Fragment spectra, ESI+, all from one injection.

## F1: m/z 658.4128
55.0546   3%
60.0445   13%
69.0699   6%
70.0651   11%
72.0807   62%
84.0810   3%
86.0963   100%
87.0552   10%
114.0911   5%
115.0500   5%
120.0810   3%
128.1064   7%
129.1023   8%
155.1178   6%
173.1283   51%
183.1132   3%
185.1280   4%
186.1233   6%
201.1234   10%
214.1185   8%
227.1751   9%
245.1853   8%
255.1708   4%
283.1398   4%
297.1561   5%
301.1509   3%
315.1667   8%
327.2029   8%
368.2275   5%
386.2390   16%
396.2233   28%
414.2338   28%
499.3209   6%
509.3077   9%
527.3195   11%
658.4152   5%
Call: By mass alone: 173.1283 C8H17N2O2+, 155.1178 C8H15N2O+, 129.1023 C6H13N2O+, 128.1064 C7H14NO+, 114.0911 C6H12NO+, 87.0552 C3H7N2O+, 86.0963 C5H12N+, 72.0807 C4H10N+, 70.0651 C4H8N+, 69.0699 C5H9+, 60.0445 C2H6NO+. Ranked ion formulas (unconfirmed): C30H56N7O9+ (100% of fragment height). Eluted at 4.6 min.

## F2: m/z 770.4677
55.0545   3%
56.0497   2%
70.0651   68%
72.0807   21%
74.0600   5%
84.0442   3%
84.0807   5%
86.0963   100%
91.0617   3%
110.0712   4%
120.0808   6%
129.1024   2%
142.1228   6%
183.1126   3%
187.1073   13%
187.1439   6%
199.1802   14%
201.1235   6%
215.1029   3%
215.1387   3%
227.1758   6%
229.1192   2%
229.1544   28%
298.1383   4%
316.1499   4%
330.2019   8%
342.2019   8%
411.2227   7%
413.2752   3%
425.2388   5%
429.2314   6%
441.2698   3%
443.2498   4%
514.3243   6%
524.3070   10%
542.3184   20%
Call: By mass alone: 142.1228 C8H16NO+, 120.0808 C8H10N+, 86.0963 C5H12N+, 72.0807 C4H10N+, 70.0651 C4H8N+. Eluted at 4.7 min.

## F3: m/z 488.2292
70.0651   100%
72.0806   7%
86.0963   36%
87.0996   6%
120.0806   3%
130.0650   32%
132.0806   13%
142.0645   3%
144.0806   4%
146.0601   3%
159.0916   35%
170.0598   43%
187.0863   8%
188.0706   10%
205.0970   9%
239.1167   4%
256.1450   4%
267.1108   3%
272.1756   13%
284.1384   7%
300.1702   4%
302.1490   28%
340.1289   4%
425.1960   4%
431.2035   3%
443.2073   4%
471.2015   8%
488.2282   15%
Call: Likely NC(Cc1c[nH]c2ccccc12)C(=O)N1CCCC1C(=O)NC(Cc1c[nH]c2ccccc12)C(=O)O or a close isomer (C27H29N5O4, [M+H]+). Eluted at 4.7 min.
Peak formulas, by exact mass: 70.0651: C4H8N+; 72.0806: C4H10N+; 86.0963: C5H12N+; 130.0650: C9H8N+; 132.0806: C9H10N+; 144.0806: C10H10N+; 159.0916: C10H11N2+; 170.0598: C11H8NO+; 187.0863: C11H11N2O+; 188.0706: C11H10NO2+; 205.0970: C11H13N2O2+; 256.1450: C15H18N3O+; 272.1756: C16H22N3O+; 284.1384: C16H18N3O2+; 302.1490: C16H20N3O3+; 443.2073: C26H27N4O3+ loss of CH3NO; 471.2015: C27H27N4O4+ loss of NH3; 488.2282: C27H30N5O4+ precursor
Structure candidates for C27H29N5O4 [M+H]+, most likely first: NC(Cc1c[nH]c2ccccc12)C(=O)N1CCCC1C(=O)NC(Cc1c[nH]c2ccccc12)C(=O)O, p=0.72; none of these, p=0.28

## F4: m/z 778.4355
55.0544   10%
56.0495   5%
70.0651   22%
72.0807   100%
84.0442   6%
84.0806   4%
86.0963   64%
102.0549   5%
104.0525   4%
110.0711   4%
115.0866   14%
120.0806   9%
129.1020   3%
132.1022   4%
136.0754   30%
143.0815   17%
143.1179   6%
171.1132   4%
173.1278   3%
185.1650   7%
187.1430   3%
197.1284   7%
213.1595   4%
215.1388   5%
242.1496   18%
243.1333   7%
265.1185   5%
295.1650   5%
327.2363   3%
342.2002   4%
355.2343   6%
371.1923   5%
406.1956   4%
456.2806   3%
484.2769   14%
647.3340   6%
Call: Tentative composition C37H60N7O11+. Eluted at 4.6 min.
Peak formulas, by exact mass: 55.0544: C4H7+; 56.0495: C3H6N+; 70.0651: C4H8N+; 72.0807: C4H10N+; 84.0442: C4H6NO+; 84.0806: C5H10N+; 86.0963: C5H12N+; 102.0549: C4H8NO2+; 115.0866: C5H11N2O+; 120.0806: C8H10N+; 136.0754: C8H10NO+; 143.0815: C6H11N2O2+; 143.1179: C7H15N2O+; 185.1650: C10H21N2O+; 197.1284: C10H17N2O2+; 213.1595: C11H21N2O2+; 215.1388: C10H19N2O3+; 242.1496: C11H20N3O3+; 243.1333: C11H19N2O4+; 295.1650: C15H23N2O4+; 355.2343: C17H31N4O4+; 371.1923: C16H27N4O6+; 484.2769: C22H38N5O7+

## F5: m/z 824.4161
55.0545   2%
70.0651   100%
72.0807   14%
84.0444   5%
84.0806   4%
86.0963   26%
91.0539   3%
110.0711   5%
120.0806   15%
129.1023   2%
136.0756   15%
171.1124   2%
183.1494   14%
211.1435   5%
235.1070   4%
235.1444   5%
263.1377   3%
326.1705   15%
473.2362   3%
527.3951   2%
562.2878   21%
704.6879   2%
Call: Tentative composition C41H58N7O11+. Eluted at 4.6 min.
Peak formulas, by exact mass: 70.0651: C4H8N+; 72.0807: C4H10N+; 84.0444: C4H6NO+; 84.0806: C5H10N+; 86.0963: C5H12N+; 110.0711: C5H8N3+; 120.0806: C8H10N+; 136.0756: C8H10NO+; 183.1494: C10H19N2O+; 211.1435: C11H19N2O2+; 235.1070: C12H15N2O3+; 235.1444: C13H19N2O2+; 326.1705: C15H24N3O5+

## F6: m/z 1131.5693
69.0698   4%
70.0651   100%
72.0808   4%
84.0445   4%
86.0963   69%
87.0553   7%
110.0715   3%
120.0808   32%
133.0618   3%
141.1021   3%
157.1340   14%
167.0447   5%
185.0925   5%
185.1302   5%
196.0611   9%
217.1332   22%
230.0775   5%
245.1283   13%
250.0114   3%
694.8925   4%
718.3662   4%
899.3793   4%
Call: Tentative composition C53H92N2NaO18S2+. Another ion of the same compound would help confirm this. Eluted at 4.6 min.
Peak formulas, by exact mass: 70.0651: C4H8N+; 84.0445: C4H6NO+; 86.0963: C5H12N+; 87.0553: C3H7N2O+; 120.0808: C8H10N+; 157.1340: C8H17N2O+; 167.0447: C7H7N2O3+; 196.0611: C9H10NO4+; 217.1332: C13H17N2O+; 899.3793: C40H64N2NaO17S+

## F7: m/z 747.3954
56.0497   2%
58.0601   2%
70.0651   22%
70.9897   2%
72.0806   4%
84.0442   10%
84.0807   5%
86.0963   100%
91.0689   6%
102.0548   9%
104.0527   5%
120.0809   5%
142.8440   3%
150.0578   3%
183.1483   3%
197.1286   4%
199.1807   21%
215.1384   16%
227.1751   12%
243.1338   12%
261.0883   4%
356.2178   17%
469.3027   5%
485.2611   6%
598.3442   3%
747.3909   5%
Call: By mass alone: 120.0809 C8H10N+, 102.0548 C4H8NO2+, 86.0963 C5H12N+, 84.0442 C4H6NO+, 70.0651 C4H8N+. Eluted at 4.7 min.

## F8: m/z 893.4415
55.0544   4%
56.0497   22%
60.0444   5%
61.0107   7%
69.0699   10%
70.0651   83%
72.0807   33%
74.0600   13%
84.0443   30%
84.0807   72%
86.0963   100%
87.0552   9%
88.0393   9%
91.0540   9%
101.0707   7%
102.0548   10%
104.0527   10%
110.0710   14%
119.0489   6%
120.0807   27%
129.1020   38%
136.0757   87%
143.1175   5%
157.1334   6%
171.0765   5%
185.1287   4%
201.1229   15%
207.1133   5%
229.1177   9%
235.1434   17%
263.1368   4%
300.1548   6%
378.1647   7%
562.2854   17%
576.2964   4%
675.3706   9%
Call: By mass alone: 171.0765 C7H11N2O3+, 157.1334 C8H17N2O+, 136.0757 C8H10NO+, 129.1020 C6H13N2O+, 120.0807 C8H10N+, 110.0710 C5H8N3+, 102.0548 C4H8NO2+, 101.0707 C4H9N2O+, 91.0540 C7H7+, 88.0393 C3H6NO2+, 87.0552 C3H7N2O+, 86.0963 C5H12N+, 84.0807 C5H10N+, 84.0443 C4H6NO+, 74.0600 C3H8NO+, 72.0807 C4H10N+, 70.0651 C4H8N+, 69.0699 C5H9+, 56.0497 C3H6N+. Eluted at 4.6 min.

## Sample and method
Organism: Mus musculus
Instrument: Q Exactive
Preparation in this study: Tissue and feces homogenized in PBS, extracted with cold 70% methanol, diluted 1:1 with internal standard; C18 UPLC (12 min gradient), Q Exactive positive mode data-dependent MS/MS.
Material: duodenum
Genotype: wild type
Extract: 70% methanol
Data set: BAAT knockout mouse metabolome
Repository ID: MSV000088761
